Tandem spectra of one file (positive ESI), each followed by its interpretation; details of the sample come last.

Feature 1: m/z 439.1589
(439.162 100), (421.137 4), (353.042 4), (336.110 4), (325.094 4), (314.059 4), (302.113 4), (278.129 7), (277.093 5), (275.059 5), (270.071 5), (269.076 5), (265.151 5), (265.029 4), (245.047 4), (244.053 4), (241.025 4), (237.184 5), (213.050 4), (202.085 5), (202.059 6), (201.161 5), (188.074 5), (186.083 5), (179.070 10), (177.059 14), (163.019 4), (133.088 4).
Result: Tentative composition C19H28NaO10+. This ion alone may not settle the call. It comes off at 1.7 min.

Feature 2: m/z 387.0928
(178.059 14), (177.055 100) = C10H9O3+, (149.060 2), (147.045 2), (145.028 22) = C9H5O2+, (117.037 4).
Result: [M+H]+ of C16H18O11; best candidate, uncertain: O-Feruloylgalactaric acid, COc1cc(C=CC(=O)OC(C(=O)O)C(O)C(O)C(O)C(=O)O)ccc1O. Estimated probability 0.50. It comes off at 1.8 min.
Possible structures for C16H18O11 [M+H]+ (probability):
  O-Feruloylgalactaric acid, COc1cc(C=CC(=O)OC(C(=O)O)C(O)C(O)C(O)C(=O)O)ccc1O (0.50)
  something else (0.50)

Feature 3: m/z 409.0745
(409.074 100) = C16H18NaO11+ (precursor), (384.965 2), (316.692 3), (311.091 2), (279.142 2), (267.003 2), (234.035 2), (233.028 33) = C6H10NaO8+ (C10H8O3 lost), (233.001 2), (232.874 3), (227.094 3), (222.025 2), (215.097 2), (215.023 3), (214.902 4), (201.046 3), (199.038 13) = C10H8NaO3+, (195.068 2), (187.021 2), (180.055 2), (179.067 3), (179.006 2), (177.056 27) = C10H9O3+ feruloyl acylium, (167.076 3), (149.062 5), (145.027 16) = C7H6NaO2+, (125.061 2) = C7H9O2+, (119.980 2).
Result: [M+Na]+ of C16H18O11, probably O-Feruloylgalactaric acid, COc1cc(C=CC(=O)OC(C(=O)O)C(O)C(O)C(O)C(=O)O)ccc1O. Likely class: Organooxygen compounds. Estimated probability 0.79. It comes off at 1.8 min.
Possible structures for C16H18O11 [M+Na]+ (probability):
  O-Feruloylgalactaric acid, COc1cc(C=CC(=O)OC(C(=O)O)C(O)C(O)C(O)C(=O)O)ccc1O (0.79)
  something else (0.21)

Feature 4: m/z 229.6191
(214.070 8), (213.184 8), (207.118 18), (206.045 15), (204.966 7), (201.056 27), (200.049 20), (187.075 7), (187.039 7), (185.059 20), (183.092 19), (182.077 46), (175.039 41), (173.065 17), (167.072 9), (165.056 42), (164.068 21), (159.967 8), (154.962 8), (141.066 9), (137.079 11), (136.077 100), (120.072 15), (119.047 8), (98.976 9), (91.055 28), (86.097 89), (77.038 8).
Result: Formula: undetermined. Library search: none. It comes off at 1.8 min.

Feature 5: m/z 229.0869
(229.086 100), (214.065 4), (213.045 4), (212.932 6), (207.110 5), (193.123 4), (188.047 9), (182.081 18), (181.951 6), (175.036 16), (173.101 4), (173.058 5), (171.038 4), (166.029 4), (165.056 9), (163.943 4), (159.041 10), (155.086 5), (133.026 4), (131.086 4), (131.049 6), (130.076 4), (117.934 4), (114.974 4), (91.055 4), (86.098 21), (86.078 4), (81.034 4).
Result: Mass differences fit C2H2O3 to 155.086. Low-mass fragments fit 155.086 C12H11+, 131.086 C10H11+, 91.055 C7H7+, 86.098 C5H12N+, 81.034 C5H5O+. Often a marker: 91.055 (benzyl or tropylium), 86.098 (leucine or isoleucine immonium); isomers are possible. Formula: undetermined. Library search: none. It comes off at 1.8 min.

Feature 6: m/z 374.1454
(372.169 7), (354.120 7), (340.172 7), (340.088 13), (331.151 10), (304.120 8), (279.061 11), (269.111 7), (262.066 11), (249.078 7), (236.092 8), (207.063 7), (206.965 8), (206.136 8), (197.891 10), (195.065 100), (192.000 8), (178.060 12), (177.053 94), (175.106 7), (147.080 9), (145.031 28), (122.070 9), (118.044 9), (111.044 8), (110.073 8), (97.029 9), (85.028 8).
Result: C16H24NO9+; most likely C16H20O9 as [M+NH4]+. No structure assigned. It comes off at 1.8 min.

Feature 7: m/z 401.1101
(399.324 3), (399.208 4), (367.998 5), (359.123 3), (357.848 3), (268.022 5), (263.008 3), (257.088 6), (248.078 5), (246.077 4), (234.995 4), (231.051 4) = C9H11O7+ (C8H10O4 lost), (213.043 3), (207.066 9) = C11H11O4+ (C6H10O7 lost), (189.129 4), (178.057 8), (177.056 100) = C10H9O3+, (167.043 4), (146.032 9), (145.029 25) = C9H5O2+, (139.050 6), (137.008 4) = C3H5O6+, (133.104 4), (131.967 4), (131.053 10), (126.054 3), (110.073 3), (86.102 5).
Result: Tentative composition C17H21O11+. A better scan would help confirm this. Estimated probability 0.72. It comes off at 1.8 min.

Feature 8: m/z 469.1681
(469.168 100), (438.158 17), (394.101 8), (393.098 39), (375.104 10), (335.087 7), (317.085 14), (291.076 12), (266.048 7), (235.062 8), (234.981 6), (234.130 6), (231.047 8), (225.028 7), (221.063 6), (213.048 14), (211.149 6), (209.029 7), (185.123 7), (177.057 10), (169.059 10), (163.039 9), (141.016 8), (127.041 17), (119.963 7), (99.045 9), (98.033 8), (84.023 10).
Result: Tentative composition C20H30NaO11+. This ion alone may not settle the call. It comes off at 1.9 min.

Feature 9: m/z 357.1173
(357.117 9) = C16H21O9+ (precursor), (355.138 5), (345.029 10), (339.105 13), (339.081 5), (336.078 4), (327.079 7), (327.022 4), (318.065 5), (317.059 22), (317.029 4), (311.004 4), (288.962 4), (287.037 5), (245.037 6), (235.044 4), (216.035 5), (209.017 4), (201.028 4), (197.114 5), (178.060 5), (177.055 100) = C10H9O3+ (C6H12O6 lost), (163.076 5) = C10H11O2+ (C6H10O7 lost), (149.058 4), (147.043 7), (145.027 27), (131.051 4), (85.027 5).
Result: C16H21O9+; most likely C16H20O9 as [M+H]+. No structure assigned. Likely class: Cinnamic acids and derivatives. Estimated probability 0.80. It comes off at 1.9 min.
Possible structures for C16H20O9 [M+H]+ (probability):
  Feruloyl Hexoside, COc1cc(C=CC(=O)OC2OC(CO)C(O)C(O)C2O)ccc1O (0.14)
  6-O-Feruloylglucose, COc1cc(C=CC(=O)OCC(O)C(O)C(O)C(O)C=O)ccc1O (0.05)
  HY-N2723, COc1cc(C=CC(=O)OCC2OC(O)C(O)C(O)C2O)ccc1O (0.04)
  feruloyl glucose, COc1cc(C=CC(=O)C(=O)C(O)C(O)C(O)C(O)CO)ccc1O (0.03)
  something else (0.74)

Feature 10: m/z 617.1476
(617.142 37), (614.634 7), (599.135 13), (581.137 11), (551.393 7), (509.125 7), (447.119 7), (379.003 8), (332.106 7), (331.095 12) = C19H16NaO4+, (309.114 9) = C19H17O4+, (290.082 19), (289.073 100) = C15H13O6+, (272.065 11), (271.063 27) = C15H11O5+, (255.033 7) = C5H12NaO10+, (251.036 7), (244.067 8), (243.066 19) = C14H11O4+, (215.067 20), (195.036 9), (153.022 22), (151.039 8) = C8H7O3+, (149.059 11) = C7H10NaO2+, (149.022 9) = C6H6NaO3+, (147.070 8), (135.046 7), (129.055 12) = C6H9O3+.
Result: Tentative composition C27H30NaO15+. A better scan would help confirm this. Estimated probability 0.81. It comes off at 1.9 min.

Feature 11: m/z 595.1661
(595.165 100) = C27H31O15+ (precursor), (578.158 30), (577.158 48) = C27H29O14+ (H2O lost), (559.143 17) = C27H27O13+ (2 H2O lost), (499.131 11), (481.117 12) = C25H21O10+ (C2H10O5 lost), (475.124 10) = C23H23O11+ (C4H8O4 lost), (457.115 49) = C23H21O10+ (C4H10O5 lost), (439.105 14), (427.106 17) = C22H19O9+ (C5H12O6 lost), (421.090 16), (409.093 15), (403.078 16), (391.074 13) = C11H19O15+, (379.081 27), (355.082 13) = C19H15O7+, (347.088 10), (337.078 25) = C12H17O11+, (326.073 12), (325.071 33) = C18H13O6+, (308.065 12), (307.062 29) = C18H11O5+, (295.059 16), (289.068 63), (243.070 10), (215.072 11) = C13H11O3+, (153.018 19) = C7H5O4+, (121.030 10).
Result: Composition C27H31O15+; not identified further. Estimated probability 1.00. It comes off at 1.9 min.

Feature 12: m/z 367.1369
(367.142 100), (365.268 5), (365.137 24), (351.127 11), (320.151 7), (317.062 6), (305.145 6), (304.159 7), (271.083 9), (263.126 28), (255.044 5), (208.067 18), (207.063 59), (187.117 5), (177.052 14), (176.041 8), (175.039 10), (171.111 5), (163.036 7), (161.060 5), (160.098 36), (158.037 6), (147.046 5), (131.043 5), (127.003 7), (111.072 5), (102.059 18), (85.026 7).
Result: Low-mass fragments fit 160.098 C7H14NO3+, 127.003 C5H3O4+. Formula: undetermined. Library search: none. It comes off at 1.9 min.

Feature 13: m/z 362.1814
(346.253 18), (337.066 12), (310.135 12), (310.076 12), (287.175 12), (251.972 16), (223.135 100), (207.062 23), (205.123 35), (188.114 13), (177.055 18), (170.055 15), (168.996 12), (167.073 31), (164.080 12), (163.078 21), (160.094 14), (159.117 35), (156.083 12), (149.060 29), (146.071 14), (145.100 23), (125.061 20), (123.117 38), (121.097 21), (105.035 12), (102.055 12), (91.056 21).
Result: Composition C16H28NO8+; not identified further. A better scan would help confirm this. It comes off at 1.9 min.

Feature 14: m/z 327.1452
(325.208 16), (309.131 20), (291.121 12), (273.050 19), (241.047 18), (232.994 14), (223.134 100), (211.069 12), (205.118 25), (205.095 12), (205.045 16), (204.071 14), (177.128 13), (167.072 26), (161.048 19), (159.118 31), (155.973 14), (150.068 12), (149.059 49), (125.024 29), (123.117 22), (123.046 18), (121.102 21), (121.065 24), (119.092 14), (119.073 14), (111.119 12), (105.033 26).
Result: Tentative composition C16H23O7+. A better scan would help confirm this. It comes off at 1.9 min.

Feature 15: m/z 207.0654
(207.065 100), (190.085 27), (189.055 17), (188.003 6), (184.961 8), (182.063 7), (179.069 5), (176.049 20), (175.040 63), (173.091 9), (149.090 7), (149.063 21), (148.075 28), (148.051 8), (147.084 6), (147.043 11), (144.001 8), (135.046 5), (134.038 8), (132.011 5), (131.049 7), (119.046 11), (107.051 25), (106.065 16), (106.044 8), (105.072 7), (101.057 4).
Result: Composition C11H11O4+; not identified further. It comes off at 1.9 min.

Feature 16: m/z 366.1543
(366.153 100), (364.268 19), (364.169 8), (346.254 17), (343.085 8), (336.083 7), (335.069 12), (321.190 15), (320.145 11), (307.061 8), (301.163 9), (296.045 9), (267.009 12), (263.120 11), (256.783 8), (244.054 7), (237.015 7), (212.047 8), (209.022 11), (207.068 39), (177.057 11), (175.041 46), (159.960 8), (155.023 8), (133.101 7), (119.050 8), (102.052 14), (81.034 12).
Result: Low-mass fragments fit 133.101 C10H13+, 81.034 C5H5O+. Formula: undetermined. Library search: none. It comes off at 1.9 min.

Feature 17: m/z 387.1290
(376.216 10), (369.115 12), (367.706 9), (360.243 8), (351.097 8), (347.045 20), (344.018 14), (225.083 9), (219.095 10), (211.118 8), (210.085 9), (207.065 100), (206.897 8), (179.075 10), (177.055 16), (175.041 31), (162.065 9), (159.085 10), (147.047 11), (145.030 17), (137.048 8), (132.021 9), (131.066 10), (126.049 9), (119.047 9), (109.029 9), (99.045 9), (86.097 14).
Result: Mass differences fit C6H12O6 to 207.065. Low-mass fragments fit 109.029 C6H5O2+, 99.045 C5H7O2+, 86.097 C5H12N+. Formula: undetermined. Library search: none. It comes off at 1.9 min.

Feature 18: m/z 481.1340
(375.151 4), (327.116 3), (321.083 5), (320.086 17), (319.081 100) = C16H15O7+ (C6H10O5 lost), (302.081 3), (301.073 13) = C16H13O6+ (C6H12O6 lost), (299.161 4), (273.075 39) = C15H13O5+, (246.086 12), (245.082 24) = C14H13O4+, (242.069 3), (241.994 4), (241.048 8), (236.987 3), (221.083 4), (217.053 6), (197.118 5) = C11H17O3+, (195.032 15), (184.111 3), (179.081 3), (167.035 4), (154.019 3), (153.018 34), (149.062 6), (149.026 6), (137.060 9) = C8H9O2+, (85.024 3).
Result: C22H25O12+; most likely C22H24O12 as [M+H]+. No structure assigned. A better scan would help confirm this. Estimated probability 0.87. It comes off at 2.0 min.

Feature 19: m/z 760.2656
(757.224 27), (744.237 10) = C32H42NO19+ (CH4 lost), (604.073 10), (597.185 22) = C27H33O15+ (C6H13NO4 lost), (595.153 14) = C23H31O18+ (C10H15NO lost), (581.193 39) = C20H37O19+ (C13H9N lost), (581.157 20), (565.222 12), (460.536 10), (459.127 10), (457.018 10), (436.138 12) = C21H24O10+•, (435.126 31), (433.102 10), (419.136 20) = C21H23O9+, (400.089 11) = C16H18NO11+, (343.088 15) = C11H19O12+, (315.090 14) = C20H13NO3+•, (287.062 12) = C8H15O11+, (274.082 34), (273.077 100) = C15H13O5+, (219.028 10) = C11H7O5+, (207.069 16) = C14H9NO+•, (195.032 13), (153.022 19), (146.055 10), (129.056 12) = C6H9O3+, (85.028 25) = C4H5O2+.
Result: C33H46NO19+; most likely C33H42O19 as [M+NH4]+. No structure assigned. Likely class: Flavonoids. Estimated probability 0.88. It comes off at 2.0 min.
Possible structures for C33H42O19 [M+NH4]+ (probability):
  CC1OC(OC2C(Oc3cc(O)c4c(c3)OC(c3ccc(OC5OC(CO)C(O)C(O)C5O)cc3)CC4=O)OC(CO)C(O)C2O)C(O)C(O)C1O (0.20)
  CC1OC(OCC2OC(Oc3cc(O)c4c(c3)OC(c3ccc(OC5OC(CO)C(O)C(O)C5O)cc3)CC4=O)C(O)C(O)C2O)C(O)C(O)C1O (0.09)
  CC1OC(OC2C(Oc3cc(O)c4c(c3)OC(c3ccc(O)cc3)CC4=O)OC(CO)C(O)C2O)C(O)C(O)C1OC1OC(CO)C(O)C(O)C1O (0.04)
  CC1OC(OC2C(Oc3cc(O)c4c(c3)OC(c3ccc(O)cc3)CC4=O)OC(CO)C(O)C2OC2OC(CO)C(O)C(O)C2O)C(O)C(O)C1O (0.04)
  CC1OC(OCC2OC(Oc3cc(O)c4c(c3)OC(c3ccc(O)cc3)CC4=O)C(OC3OC(CO)C(O)C(O)C3O)C(O)C2O)C(O)C(O)C1O (in silico) (0.03)
  something else (0.60)

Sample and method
Organism or sample type: Citrus sinensis
Acquired on: maXis 4G
Study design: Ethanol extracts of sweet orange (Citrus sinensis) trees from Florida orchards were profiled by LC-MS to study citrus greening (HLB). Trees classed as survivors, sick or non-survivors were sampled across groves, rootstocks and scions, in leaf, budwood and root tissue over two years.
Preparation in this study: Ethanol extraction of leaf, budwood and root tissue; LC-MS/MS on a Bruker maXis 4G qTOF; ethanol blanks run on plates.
This injection: setting: orchard grove; genotype: rootstock 897 (Cleo x Flying Dragon Trifoliate); extract: ethanol; disease rating: 4; material: Budwood; health: Sick; strain: Ruby Red scion
Dataset: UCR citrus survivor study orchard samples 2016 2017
